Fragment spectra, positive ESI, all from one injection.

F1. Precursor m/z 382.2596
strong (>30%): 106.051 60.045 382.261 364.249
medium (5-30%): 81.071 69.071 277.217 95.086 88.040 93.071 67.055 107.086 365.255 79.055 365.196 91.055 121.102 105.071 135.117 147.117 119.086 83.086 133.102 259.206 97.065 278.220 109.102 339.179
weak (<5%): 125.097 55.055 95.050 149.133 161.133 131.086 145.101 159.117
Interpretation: Ion C21H36NO5+, likely [M+H]+ of C21H35NO5; structure open. Likely class: Carboxylic acids and derivatives. Estimated probability 0.82. Elutes at 760 s.
Annotated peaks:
382.261 = C21H36NO5+ precursor
364.249 = C21H34NO4+ (loss of H2O)
277.217 = C18H29O2+
259.206 = C18H27O+
161.133 = C12H17+
149.133 = C11H17+
147.117 = C11H15+
135.117 = C10H15+
133.102 = C10H13+
125.097 = C8H13O+
121.102 = C9H13+
119.086 = C9H11+
109.102 = C8H13+
107.086 = C8H11+
106.051 = C3H8NO3+
105.071 = C8H9+
97.065 = C6H9O+
95.086 = C7H11+
95.050 = C6H7O+
93.071 = C7H9+
91.055 = C7H7+
88.040 = C3H6NO2+
83.086 = C6H11+
81.071 = C6H9+
79.055 = C6H7+
69.071 = C5H9+
67.055 = C5H7+
60.045 = C2H6NO+
55.055 = C4H7+

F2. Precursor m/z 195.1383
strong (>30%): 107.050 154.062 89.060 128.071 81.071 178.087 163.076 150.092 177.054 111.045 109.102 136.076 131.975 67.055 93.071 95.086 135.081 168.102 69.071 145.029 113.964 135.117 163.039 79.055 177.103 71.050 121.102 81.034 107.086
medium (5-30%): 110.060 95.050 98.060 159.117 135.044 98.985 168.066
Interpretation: Ion formula C12H19O2+; adduct and structure open. Elutes at 768 s.

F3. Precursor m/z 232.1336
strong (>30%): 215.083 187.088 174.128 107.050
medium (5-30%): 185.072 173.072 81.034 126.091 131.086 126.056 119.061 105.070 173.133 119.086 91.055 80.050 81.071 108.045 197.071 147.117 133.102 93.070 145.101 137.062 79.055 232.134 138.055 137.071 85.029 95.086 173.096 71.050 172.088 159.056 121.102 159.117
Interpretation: Ion C14H18NO2+, likely [M+H]+ of C14H17NO2; structure open. Estimated probability 0.78. Elutes at 765 s.
Annotated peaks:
232.134 = C14H18NO2+ precursor
174.128 = C12H16N+ (loss of C2H2O2)
173.133 = C13H17+ (loss of CHNO2)
159.117 = C12H15+ (loss of C2H3NO2)
147.117 = C11H15+ (loss of C3H3NO2)
145.101 = C11H13+ (loss of C3H5NO2)
138.055 = C7H8NO2+ (loss of C7H10)
133.102 = C10H13+ (loss of C4H5NO2)
131.086 = C10H11+
126.091 = C7H12NO+
126.056 = C6H8NO2+
121.102 = C9H13+
119.086 = C9H11+
108.045 = C6H6NO+
107.050 = C7H7O+
105.070 = C8H9+
95.086 = C7H11+
93.070 = C7H9+
91.055 = C7H7+
85.029 = C4H5O2+
81.071 = C6H9+
81.034 = C5H5O+
80.050 = C5H6N+
79.055 = C6H7+
71.050 = C4H7O+

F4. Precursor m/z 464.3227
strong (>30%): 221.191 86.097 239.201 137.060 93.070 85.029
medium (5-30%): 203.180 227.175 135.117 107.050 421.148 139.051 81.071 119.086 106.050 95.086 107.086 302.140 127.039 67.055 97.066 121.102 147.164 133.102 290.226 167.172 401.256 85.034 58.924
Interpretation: Ion formula probably C23H46NO8+. Estimated probability 0.51. Elutes at 764 s.
Annotated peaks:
401.256 = C21H37O7+ (loss of C2H9NO)
221.191 = C15H25O+
203.180 = C15H23+
137.060 = C8H9O2+
135.117 = C10H15+
133.102 = C10H13+
127.039 = C6H7O3+
121.102 = C9H13+
119.086 = C9H11+
107.086 = C8H11+
107.050 = C7H7O+
97.066 = C6H9O+
95.086 = C7H11+
93.070 = C7H9+
85.029 = C4H5O2+
81.071 = C6H9+
67.055 = C5H7+

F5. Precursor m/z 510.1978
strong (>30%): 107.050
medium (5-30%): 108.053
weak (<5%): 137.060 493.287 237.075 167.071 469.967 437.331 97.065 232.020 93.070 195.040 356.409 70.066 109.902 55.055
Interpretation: Ion formula probably C24H32NO11+. Estimated probability 0.61. Elutes at 761 s.
Annotated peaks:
107.050 = C7H7O+

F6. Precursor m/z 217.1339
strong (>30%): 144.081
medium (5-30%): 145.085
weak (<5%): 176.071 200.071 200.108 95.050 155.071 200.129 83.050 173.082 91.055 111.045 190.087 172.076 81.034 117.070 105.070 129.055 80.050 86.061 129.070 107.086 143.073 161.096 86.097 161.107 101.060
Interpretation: [M+H]+ of C13H16N2O; probably C3:0 Tryptamine, CCC(=O)NCCc1c[nH]c2ccccc12 or a near isomer. Likely class: Indoles and derivatives. Estimated probability 0.76. Elutes at 770 s.
Candidates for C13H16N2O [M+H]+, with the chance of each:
C3:0 Tryptamine, CCC(=O)NCCc1c[nH]c2ccccc12 27%
something else 73%
Annotated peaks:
144.081 = C10H10N+ (loss of C3H7NO)

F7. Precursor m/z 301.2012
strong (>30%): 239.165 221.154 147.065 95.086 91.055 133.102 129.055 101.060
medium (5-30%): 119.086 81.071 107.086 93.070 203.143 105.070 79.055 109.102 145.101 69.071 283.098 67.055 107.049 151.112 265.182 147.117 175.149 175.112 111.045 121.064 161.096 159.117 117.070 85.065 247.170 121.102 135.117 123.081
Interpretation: Ion formula probably C16H29O5+. Estimated probability 0.79. Elutes at 774 s.
Annotated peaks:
265.182 = C16H25O3+ (loss of 2 H2O)
247.170 = C16H23O2+ (loss of 3 H2O)
239.165 = C14H23O3+ (loss of C2H6O2)
221.154 = C14H21O2+ (loss of C2H8O3)
175.149 = C13H19+
159.117 = C12H15+
147.117 = C11H15+
147.065 = C6H11O4+
145.101 = C11H13+
135.117 = C10H15+
133.102 = C10H13+
129.055 = C6H9O3+
123.081 = C8H11O+
121.102 = C9H13+
121.064 = C8H9O+
119.086 = C9H11+
117.070 = C9H9+
111.045 = C6H7O2+
109.102 = C8H13+
107.086 = C8H11+
107.049 = C7H7O+
105.070 = C8H9+
101.060 = C5H9O2+
95.086 = C7H11+
93.070 = C7H9+
91.055 = C7H7+
85.065 = C5H9O+
81.071 = C6H9+
79.055 = C6H7+
69.071 = C5H9+
67.055 = C5H7+

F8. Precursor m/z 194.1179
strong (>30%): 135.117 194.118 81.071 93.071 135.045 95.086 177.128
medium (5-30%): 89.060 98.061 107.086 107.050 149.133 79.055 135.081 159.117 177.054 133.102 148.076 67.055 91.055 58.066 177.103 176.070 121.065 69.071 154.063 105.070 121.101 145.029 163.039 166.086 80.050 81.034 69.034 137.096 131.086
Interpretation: Ion formula probably C11H16NO2+. Another ion of the same compound would help confirm this. Estimated probability 0.85. Elutes at 774 s.
Annotated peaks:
194.118 = C11H16NO2+ precursor
166.086 = C9H12NO2+ (loss of C2H4)
148.076 = C9H10NO+ (loss of C2H6O)
137.096 = C9H13O+ (loss of C2H3NO)
135.117 = C10H15+ (loss of CHNO2)
135.081 = C9H11O+ (loss of C2H5NO)
135.045 = C8H7O2+ (loss of C3H9N)
133.102 = C10H13+ (loss of CH3NO2)
131.086 = C10H11+ (loss of CH5NO2)
121.101 = C9H13+ (loss of C2H3NO2)
121.065 = C8H9O+ (loss of C3H7NO)
107.086 = C8H11+ (loss of C3H5NO2)
107.050 = C7H7O+ (loss of C4H9NO)
105.070 = C8H9+ (loss of C3H7NO2)
98.061 = C5H8NO+ (loss of C6H8O)
95.086 = C7H11+ (loss of C4H5NO2)
93.071 = C7H9+
91.055 = C7H7+
81.071 = C6H9+
81.034 = C5H5O+
80.050 = C5H6N+
79.055 = C6H7+
69.071 = C5H9+
69.034 = C4H5O+
67.055 = C5H7+
58.066 = C3H8N+

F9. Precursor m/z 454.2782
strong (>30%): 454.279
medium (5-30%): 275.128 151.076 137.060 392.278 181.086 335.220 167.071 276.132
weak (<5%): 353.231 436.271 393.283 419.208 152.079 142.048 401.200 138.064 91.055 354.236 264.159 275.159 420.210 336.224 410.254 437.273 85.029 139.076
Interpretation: Ion C22H41NNaO7+, likely [M+Na]+ of C22H41NO7; structure open. Estimated probability 0.97. Elutes at 768 s.
Annotated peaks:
454.279 = C22H41NNaO7+ precursor
436.271 = C22H39NNaO6+ (loss of H2O)
392.278 = C21H39NNaO4+ (loss of CH2O3)
353.231 = C18H34NaO5+
181.086 = C10H13O3+
167.071 = C9H11O3+
151.076 = C9H11O2+
142.048 = C4H9NNaO3+
137.060 = C8H9O2+
91.055 = C7H7+

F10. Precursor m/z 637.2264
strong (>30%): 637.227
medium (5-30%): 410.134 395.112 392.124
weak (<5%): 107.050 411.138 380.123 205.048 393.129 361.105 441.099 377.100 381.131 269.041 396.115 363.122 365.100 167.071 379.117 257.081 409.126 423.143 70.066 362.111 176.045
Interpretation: Ion C32H38NaO12+, likely [M+Na]+ of C32H38O12; structure open. Elutes at 772 s.

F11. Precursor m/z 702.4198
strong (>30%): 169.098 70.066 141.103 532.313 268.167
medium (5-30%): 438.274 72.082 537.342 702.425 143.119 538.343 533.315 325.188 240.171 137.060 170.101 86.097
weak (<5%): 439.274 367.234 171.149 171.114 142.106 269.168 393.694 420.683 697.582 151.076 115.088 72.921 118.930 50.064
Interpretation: Small ions: 169.098 C8H13N2O2+, 143.119 C7H15N2O+, 141.103 C7H13N2O+, 86.097 C5H12N+, 72.082 C4H10N+, 70.066 C4H8N+. Elutes at 768 s.

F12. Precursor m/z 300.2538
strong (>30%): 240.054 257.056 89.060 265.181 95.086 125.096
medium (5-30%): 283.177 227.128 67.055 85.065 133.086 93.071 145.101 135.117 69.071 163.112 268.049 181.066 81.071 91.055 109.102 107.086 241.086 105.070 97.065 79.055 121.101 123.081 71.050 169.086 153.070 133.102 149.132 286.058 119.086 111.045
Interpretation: Ion C17H34NO3+, likely [M+NH4]+ of C17H30O3; structure open. Estimated probability 0.78. Elutes at 764 s.
Annotated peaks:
163.112 = C11H15O+
149.132 = C11H17+
145.101 = C11H13+
135.117 = C10H15+
133.102 = C10H13+
125.096 = C8H13O+
123.081 = C8H11O+
121.101 = C9H13+
119.086 = C9H11+
111.045 = C6H7O2+
109.102 = C8H13+
107.086 = C8H11+
105.070 = C8H9+
97.065 = C6H9O+
95.086 = C7H11+
93.071 = C7H9+
91.055 = C7H7+
85.065 = C5H9O+
81.071 = C6H9+
79.055 = C6H7+
71.050 = C4H7O+
69.071 = C5H9+
67.055 = C5H7+

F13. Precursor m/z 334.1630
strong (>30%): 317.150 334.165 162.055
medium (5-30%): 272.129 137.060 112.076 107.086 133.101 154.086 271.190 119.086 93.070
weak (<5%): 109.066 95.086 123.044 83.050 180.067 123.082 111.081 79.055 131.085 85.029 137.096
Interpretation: Small ions: 119.086 C9H11+, 112.076 C6H10NO+, 107.086 C8H11+, 93.070 C7H9+. Elutes at 767 s.

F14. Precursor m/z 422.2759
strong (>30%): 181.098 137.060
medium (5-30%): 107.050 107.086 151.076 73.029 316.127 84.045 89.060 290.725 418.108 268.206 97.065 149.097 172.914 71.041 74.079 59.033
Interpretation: Small ions: 149.097 C10H13O+, 107.086 C8H11+, 107.050 C7H7O+, 97.065 C6H9O+, 89.060 C4H9O2+, 84.045 C4H6NO+, 73.029 C3H5O2+. Elutes at 761 s.

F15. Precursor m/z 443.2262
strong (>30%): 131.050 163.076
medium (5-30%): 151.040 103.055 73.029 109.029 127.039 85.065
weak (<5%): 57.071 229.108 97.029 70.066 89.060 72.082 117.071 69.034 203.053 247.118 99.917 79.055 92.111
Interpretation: Small ions: 127.039 C6H7O3+, 109.029 C6H5O2+, 103.055 C8H7+, 85.065 C5H9O+, 73.029 C3H5O2+. Formula candidates: C20H36NaO9+ (84% of fragment height). Elutes at 768 s.

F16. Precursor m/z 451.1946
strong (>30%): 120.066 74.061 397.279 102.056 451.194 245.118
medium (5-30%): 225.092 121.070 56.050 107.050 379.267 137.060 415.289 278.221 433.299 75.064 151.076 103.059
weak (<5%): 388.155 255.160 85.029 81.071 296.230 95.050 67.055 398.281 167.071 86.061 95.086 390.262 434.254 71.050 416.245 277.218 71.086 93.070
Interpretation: Small ions: 120.066 C4H10NO3+, 107.050 C7H7O+, 102.056 C4H8NO2+, 74.061 C3H8NO+. Elutes at 761 s.

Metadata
Organism: Cyrtopodium glutiniferum
Acquired on: Q Exactive Plus
Preparation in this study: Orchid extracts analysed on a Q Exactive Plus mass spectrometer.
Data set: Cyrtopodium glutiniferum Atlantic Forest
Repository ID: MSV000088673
